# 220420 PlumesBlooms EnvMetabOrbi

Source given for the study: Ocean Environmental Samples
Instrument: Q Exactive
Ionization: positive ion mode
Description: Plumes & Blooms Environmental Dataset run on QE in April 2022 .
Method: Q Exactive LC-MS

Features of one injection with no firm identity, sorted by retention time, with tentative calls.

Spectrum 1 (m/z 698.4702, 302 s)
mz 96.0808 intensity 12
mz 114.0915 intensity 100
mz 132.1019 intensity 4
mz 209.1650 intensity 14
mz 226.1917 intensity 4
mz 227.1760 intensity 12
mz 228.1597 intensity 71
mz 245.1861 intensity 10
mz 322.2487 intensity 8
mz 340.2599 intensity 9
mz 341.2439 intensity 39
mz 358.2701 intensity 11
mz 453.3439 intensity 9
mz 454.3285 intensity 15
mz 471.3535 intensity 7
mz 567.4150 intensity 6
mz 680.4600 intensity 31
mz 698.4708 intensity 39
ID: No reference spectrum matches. Formula: undetermined. Precursor loses H2O to 680.4600. Small ions: 114.0915 C6H12NO+, 96.0808 C6H10N+.

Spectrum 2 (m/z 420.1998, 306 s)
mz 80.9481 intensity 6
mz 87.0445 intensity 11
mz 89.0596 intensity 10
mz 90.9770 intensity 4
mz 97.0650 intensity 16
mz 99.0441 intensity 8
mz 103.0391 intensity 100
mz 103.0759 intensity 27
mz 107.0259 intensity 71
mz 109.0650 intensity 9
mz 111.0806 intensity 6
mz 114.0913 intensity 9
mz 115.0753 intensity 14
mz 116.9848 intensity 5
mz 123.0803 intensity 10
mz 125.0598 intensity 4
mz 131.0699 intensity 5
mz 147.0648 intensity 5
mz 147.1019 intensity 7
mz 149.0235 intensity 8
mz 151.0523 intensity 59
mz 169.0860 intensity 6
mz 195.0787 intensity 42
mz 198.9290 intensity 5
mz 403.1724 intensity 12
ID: Best ion formula, uncertain: C20H31NNaO7+. This ion alone may not settle the call. Estimated probability 0.82.
Fragment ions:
  87.0445 = C4H7O2+
  89.0596 = C4H9O2+
  97.0650 = C6H9O+
  99.0441 = C5H7O2+
  103.0391 = C4H7O3+
  103.0759 = C5H11O2+
  109.0650 = C7H9O+
  111.0806 = C7H11O+
  114.0913 = C6H12NO+
  115.0753 = C6H11O2+
  123.0803 = C8H11O+
  125.0598 = C7H9O2+
  131.0699 = C6H11O3+
  147.0648 = C6H11O4+
  147.1019 = C7H15O3+
  149.0235 = C8H5O3+
  169.0860 = C9H13O3+
  195.0787 = C12H12NaO+
  403.1724 = C20H28NaO7+ loss of NH3

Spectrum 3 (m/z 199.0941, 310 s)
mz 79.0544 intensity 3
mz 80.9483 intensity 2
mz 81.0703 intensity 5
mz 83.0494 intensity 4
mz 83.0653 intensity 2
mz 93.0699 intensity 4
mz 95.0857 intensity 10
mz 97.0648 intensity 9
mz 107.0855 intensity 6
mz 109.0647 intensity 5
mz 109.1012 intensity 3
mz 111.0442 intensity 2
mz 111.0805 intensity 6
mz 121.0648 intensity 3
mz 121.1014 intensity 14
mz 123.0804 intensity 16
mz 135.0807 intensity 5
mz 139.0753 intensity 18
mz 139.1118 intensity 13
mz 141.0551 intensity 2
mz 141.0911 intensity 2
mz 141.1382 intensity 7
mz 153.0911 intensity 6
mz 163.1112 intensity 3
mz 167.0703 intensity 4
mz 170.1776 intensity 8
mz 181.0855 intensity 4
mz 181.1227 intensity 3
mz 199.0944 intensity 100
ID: Best ion formula, uncertain: C8H16NaO4+. Estimated probability 0.75.
Fragment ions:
  79.0544 = C6H7+ loss of C2H9NaO4
  81.0703 = C6H9+ loss of C2H7NaO4
  83.0494 = C5H7O+ loss of C3H9NaO3
  93.0699 = C7H9+ loss of CH7NaO4
  95.0857 = C7H11+ loss of CH5NaO4
  97.0648 = C6H9O+ loss of C2H7NaO3
  107.0855 = C8H11+ loss of H5NaO4
  109.0647 = C7H9O+ loss of CH7NaO3
  111.0442 = C6H7O2+ loss of C2H9NaO2
  111.0805 = C7H11O+ loss of CH5NaO3
  121.0648 = C8H9O+ loss of H7NaO3
  123.0804 = C8H11O+ loss of H5NaO3
  139.0753 = C8H11O2+ loss of H5NaO2
  141.0911 = C8H13O2+ loss of H3NaO2
  199.0944 = C8H16NaO4+ (precursor)

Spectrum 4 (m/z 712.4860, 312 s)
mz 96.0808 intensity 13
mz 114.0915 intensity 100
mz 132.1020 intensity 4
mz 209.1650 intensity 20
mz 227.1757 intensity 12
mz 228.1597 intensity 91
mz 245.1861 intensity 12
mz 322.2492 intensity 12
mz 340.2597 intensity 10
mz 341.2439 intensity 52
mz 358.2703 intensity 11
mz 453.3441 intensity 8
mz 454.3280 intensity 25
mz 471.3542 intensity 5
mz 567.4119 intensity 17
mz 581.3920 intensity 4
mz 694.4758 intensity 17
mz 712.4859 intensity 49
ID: Likely O=C(O)CCCCCNC(=O)CCCCCNC(=O)CCCCCNC(=O)CCCCCNC(=O)CCCCCNC(=O)CCCCC(=O)O (C36H65N5O9, [M+H]+). Estimated probability 0.71.
Fragment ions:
  96.0808 = C6H10N+
  114.0915 = C6H12NO+
  132.1020 = C6H14NO2+ from *NCCCCCC(=O)O
  209.1650 = C12H21N2O+
  227.1757 = C12H23N2O2+
  228.1597 = C12H22NO3+ from *CCCCCC(=O)NCCCCCC(=O)O
  245.1861 = C12H25N2O3+ from *NCCCCCC(=O)NCCCCCC(=O)O
  322.2492 = C18H32N3O2+
  340.2597 = C18H34N3O3+
  341.2439 = C18H33N2O4+ from *CCCCCC(=O)NCCCCCC(=O)NCCCCCC(=O)O
  358.2703 = C18H36N3O4+ from *NCCCCCC(=O)NCCCCCC(=O)NCCCCCC(=O)O
  454.3280 = C24H44N3O5+ from *CCCCCC(=O)NCCCCCC(=O)NCCCCCC(=O)NCCCCCC(=O)O
  471.3542 = C24H47N4O5+ from *NCCCCCC(=O)NCCCCCC(=O)NCCCCCC(=O)NCCCCCC(=O)O
  567.4119 = C30H55N4O6+ loss of C6H11NO3
  581.3920 = C30H53N4O7+ loss of C6H13NO2
  694.4758 = C36H64N5O8+ loss of H2O
  712.4859 = C36H66N5O9+ (precursor)
Ranked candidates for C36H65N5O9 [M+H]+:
  O=C(O)CCCCCNC(=O)CCCCCNC(=O)CCCCCNC(=O)CCCCCNC(=O)CCCCCNC(=O)CCCCC(=O)O: 0.71
  not listed: 0.29

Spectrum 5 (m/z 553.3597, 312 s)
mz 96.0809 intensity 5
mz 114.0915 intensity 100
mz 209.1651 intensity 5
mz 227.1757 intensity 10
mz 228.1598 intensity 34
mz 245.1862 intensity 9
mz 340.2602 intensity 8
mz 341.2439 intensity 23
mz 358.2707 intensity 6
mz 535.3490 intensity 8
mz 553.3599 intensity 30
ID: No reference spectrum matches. Tentative formulas, best first: C28H49N4O7+ (score 0.76, explains 100%). The first would be C28H48N4O7 as [M+H]+. Under C28H49N4O7+: assigned ions: 535.3490 C28H47N4O6+, 358.2707 C18H36N3O4+, 341.2439 C18H33N2O4+, 340.2602 C18H34N3O3+, 245.1862 C12H25N2O3+, 228.1598 C12H22NO3+, 227.1757 C12H23N2O2+, 209.1651 C12H21N2O+, 114.0915 C6H12NO+, 96.0809 C6H10N+.

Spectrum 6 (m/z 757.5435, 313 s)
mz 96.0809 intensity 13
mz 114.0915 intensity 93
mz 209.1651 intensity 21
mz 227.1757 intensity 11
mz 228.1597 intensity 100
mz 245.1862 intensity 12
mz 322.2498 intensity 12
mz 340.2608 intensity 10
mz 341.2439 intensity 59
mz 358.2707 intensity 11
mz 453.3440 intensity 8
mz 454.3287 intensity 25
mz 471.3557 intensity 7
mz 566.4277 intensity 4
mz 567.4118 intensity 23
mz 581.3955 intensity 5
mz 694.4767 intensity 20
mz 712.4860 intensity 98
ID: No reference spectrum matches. Formula: undetermined. Precursor loses C2H7N to 712.4860. Small ions: 114.0915 C6H12NO+, 96.0809 C6H10N+.

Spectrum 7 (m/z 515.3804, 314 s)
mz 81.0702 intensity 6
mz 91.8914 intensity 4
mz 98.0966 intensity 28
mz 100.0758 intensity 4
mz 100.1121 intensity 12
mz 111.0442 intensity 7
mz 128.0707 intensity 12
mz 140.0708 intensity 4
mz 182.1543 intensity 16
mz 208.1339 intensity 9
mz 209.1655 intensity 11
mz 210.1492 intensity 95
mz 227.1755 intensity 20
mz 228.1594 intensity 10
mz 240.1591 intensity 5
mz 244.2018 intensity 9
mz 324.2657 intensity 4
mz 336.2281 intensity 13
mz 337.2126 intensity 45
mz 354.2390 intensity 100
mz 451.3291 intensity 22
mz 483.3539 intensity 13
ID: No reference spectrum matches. Tentative formulas, best first: C26H51N4O6+ (score 0.23, explains 88%). Precursor loses CH4O to 483.3539. Small ions: 128.0707 C6H10NO2+, 111.0442 C6H7O2+, 100.1121 C6H14N+, 98.0966 C6H12N+, 81.0702 C6H9+.

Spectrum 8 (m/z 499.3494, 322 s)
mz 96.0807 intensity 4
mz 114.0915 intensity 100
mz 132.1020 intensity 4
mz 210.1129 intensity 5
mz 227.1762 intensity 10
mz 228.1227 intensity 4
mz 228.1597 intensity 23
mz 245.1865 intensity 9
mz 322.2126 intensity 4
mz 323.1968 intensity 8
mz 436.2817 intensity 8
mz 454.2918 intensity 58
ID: Best ion formula, uncertain: C25H47N4O6+. Estimated probability 0.68.
Fragment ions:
  96.0807 = C6H10N+
  114.0915 = C6H12NO+
  132.1020 = C6H14NO2+
  210.1129 = C11H16NO3+
  227.1762 = C12H23N2O2+
  228.1227 = C11H18NO4+
  228.1597 = C12H22NO3+
  245.1865 = C12H25N2O3+
  322.2126 = C17H28N3O3+ loss of C8H19NO3
  323.1968 = C17H27N2O4+ loss of C8H20N2O2
  436.2817 = C23H38N3O5+ loss of C2H9NO
  454.2918 = C23H40N3O6+ loss of C2H7N

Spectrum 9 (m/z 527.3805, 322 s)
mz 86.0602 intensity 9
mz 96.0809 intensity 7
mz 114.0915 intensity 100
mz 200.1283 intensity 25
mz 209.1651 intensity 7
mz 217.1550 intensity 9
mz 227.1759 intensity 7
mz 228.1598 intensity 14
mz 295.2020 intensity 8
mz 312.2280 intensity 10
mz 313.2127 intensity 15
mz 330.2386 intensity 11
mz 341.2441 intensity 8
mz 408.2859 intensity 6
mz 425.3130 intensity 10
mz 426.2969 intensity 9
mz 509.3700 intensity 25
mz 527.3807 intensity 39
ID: C27H51N4O6+; most likely C27H50N4O6 as [M+H]+. No structure assigned. Estimated probability 0.76.
Fragment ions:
  86.0602 = C4H8NO+
  96.0809 = C6H10N+
  114.0915 = C6H12NO+
  200.1283 = C10H18NO3+
  209.1651 = C12H21N2O+
  217.1550 = C10H21N2O3+
  227.1759 = C12H23N2O2+
  228.1598 = C12H22NO3+
  295.2020 = C16H27N2O3+
  312.2280 = C16H30N3O3+
  313.2127 = C16H29N2O4+
  330.2386 = C16H32N3O4+ loss of C11H19NO2
  341.2441 = C18H33N2O4+ loss of C9H18N2O2
  408.2859 = C22H38N3O4+ loss of C5H13NO2
  425.3130 = C22H41N4O4+ loss of C5H10O2
  426.2969 = C22H40N3O5+ loss of C5H11NO
  509.3700 = C27H49N4O5+ loss of H2O
  527.3807 = C27H51N4O6+ (precursor)

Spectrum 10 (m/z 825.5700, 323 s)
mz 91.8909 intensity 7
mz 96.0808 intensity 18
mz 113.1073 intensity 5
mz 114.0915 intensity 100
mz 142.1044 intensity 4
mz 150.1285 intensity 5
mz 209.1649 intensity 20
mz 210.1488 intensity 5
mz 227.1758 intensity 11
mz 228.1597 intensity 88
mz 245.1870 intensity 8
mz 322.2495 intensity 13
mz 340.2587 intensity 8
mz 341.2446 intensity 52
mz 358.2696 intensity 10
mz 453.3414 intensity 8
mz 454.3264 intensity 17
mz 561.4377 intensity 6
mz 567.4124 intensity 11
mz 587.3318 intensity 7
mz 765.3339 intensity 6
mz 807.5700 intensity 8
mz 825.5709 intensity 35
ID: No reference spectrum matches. Formula: undetermined. Small ions: 150.1285 C10H16N+, 114.0915 C6H12NO+, 96.0808 C6H10N+.

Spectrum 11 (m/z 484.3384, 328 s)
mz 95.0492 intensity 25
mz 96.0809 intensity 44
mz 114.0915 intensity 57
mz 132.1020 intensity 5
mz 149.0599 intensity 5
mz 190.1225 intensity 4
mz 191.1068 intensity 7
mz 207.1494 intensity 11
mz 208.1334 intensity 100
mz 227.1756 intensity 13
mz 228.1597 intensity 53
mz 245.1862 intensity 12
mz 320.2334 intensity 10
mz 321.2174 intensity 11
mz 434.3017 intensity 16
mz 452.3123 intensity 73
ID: C25H46N3O6+; most likely C25H45N3O6 as [M+H]+. No structure assigned. Estimated probability 0.85.
Fragment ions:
  95.0492 = C6H7O+
  96.0809 = C6H10N+
  114.0915 = C6H12NO+
  132.1020 = C6H14NO2+
  149.0599 = C9H9O2+
  190.1225 = C12H16NO+
  191.1068 = C12H15O2+
  207.1494 = C12H19N2O+
  208.1334 = C12H18NO2+
  227.1756 = C12H23N2O2+
  228.1597 = C12H22NO3+
  245.1862 = C12H25N2O3+
  320.2334 = C18H30N3O2+ loss of C7H16O4
  321.2174 = C18H29N2O3+ loss of C7H17NO3
  434.3017 = C24H40N3O4+ loss of CH6O2
  452.3123 = C24H42N3O5+ loss of CH4O

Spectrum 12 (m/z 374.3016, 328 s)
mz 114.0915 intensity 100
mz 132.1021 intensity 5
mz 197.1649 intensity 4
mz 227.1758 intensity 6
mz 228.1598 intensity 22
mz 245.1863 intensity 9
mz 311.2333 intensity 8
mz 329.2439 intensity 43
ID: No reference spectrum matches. Tentative formulas, best first: C19H40N3O4+ (score 0.26, explains 100%). Precursor loses C2H7N to 329.2439. Small ions: 132.1021 C6H14NO2+, 114.0915 C6H12NO+.

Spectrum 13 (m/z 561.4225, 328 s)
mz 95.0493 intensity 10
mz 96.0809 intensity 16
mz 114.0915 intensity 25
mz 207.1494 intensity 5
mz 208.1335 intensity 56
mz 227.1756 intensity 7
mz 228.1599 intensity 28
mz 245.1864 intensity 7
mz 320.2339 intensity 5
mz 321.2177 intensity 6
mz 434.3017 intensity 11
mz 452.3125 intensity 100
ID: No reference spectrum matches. Tentative formulas, best first: C28H57N4O7+ (score 0.20, explains 93%). Small ions: 114.0915 C6H12NO+, 96.0809 C6H10N+, 95.0493 C6H7O+.

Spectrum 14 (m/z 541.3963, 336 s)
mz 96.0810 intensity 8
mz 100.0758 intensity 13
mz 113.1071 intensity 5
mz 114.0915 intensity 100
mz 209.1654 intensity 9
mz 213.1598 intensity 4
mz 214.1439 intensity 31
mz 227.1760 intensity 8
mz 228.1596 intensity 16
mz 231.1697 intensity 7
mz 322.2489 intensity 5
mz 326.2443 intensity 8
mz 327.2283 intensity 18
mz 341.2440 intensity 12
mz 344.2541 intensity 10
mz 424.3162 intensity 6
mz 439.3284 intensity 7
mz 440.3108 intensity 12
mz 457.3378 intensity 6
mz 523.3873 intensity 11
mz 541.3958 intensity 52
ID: C28H53N4O6+; most likely C28H52N4O6 as [M+H]+. No structure assigned. Estimated probability 0.71.
Fragment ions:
  96.0810 = C6H10N+
  100.0758 = C5H10NO+
  113.1071 = C6H13N2+
  114.0915 = C6H12NO+
  209.1654 = C12H21N2O+
  213.1598 = C11H21N2O2+
  214.1439 = C11H20NO3+
  227.1760 = C12H23N2O2+
  228.1596 = C12H22NO3+
  231.1697 = C11H23N2O3+
  322.2489 = C18H32N3O2+
  326.2443 = C17H32N3O3+
  327.2283 = C17H31N2O4+
  341.2440 = C18H33N2O4+
  344.2541 = C17H34N3O4+ loss of C11H19NO2
  424.3162 = C23H42N3O4+ loss of C5H11NO2
  439.3284 = C23H43N4O4+ loss of C5H10O2
  457.3378 = C23H45N4O5+ loss of C5H8O
  523.3873 = C28H51N4O5+ loss of H2O
  541.3958 = C28H53N4O6+ (precursor)

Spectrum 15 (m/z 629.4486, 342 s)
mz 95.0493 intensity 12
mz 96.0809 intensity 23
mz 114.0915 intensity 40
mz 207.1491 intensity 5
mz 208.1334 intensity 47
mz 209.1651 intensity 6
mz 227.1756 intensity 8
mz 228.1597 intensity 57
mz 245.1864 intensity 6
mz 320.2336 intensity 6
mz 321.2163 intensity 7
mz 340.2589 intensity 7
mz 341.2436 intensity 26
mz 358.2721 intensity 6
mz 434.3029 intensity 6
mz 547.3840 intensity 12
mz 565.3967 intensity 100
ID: C32H61N4O8+; most likely C32H60N4O8 as [M+H]+. No structure assigned. Estimated probability 0.75.
Fragment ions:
  95.0493 = C6H7O+
  96.0809 = C6H10N+
  114.0915 = C6H12NO+
  207.1491 = C12H19N2O+
  208.1334 = C12H18NO2+
  209.1651 = C12H21N2O+
  227.1756 = C12H23N2O2+
  228.1597 = C12H22NO3+
  245.1864 = C12H25N2O3+
  320.2336 = C18H30N3O2+
  340.2589 = C18H34N3O3+
  341.2436 = C18H33N2O4+
  565.3967 = C30H53N4O6+ loss of C2H8O2

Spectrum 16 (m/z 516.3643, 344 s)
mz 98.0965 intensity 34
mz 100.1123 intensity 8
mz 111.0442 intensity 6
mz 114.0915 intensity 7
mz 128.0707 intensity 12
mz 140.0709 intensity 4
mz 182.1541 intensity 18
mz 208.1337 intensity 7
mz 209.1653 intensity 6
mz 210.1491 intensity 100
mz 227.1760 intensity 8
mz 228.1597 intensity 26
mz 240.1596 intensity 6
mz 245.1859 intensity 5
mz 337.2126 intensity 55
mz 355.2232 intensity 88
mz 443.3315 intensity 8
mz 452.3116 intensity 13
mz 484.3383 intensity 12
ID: Best ion formula, uncertain: C26H50N3O7+. Estimated probability 0.53.
Fragment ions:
  98.0965 = C6H12N+
  100.1123 = C6H14N+
  111.0442 = C6H7O2+
  114.0915 = C6H12NO+
  128.0707 = C6H10NO2+
  140.0709 = C7H10NO2+
  182.1541 = C11H20NO+
  208.1337 = C12H18NO2+
  209.1653 = C12H21N2O+
  210.1491 = C12H20NO2+
  227.1760 = C12H23N2O2+
  228.1597 = C12H22NO3+
  240.1596 = C13H22NO3+
  245.1859 = C12H25N2O3+
  355.2232 = C18H31N2O5+ loss of C8H19NO2
  452.3116 = C24H42N3O5+ loss of C2H8O2
  484.3383 = C25H46N3O6+ loss of CH4O
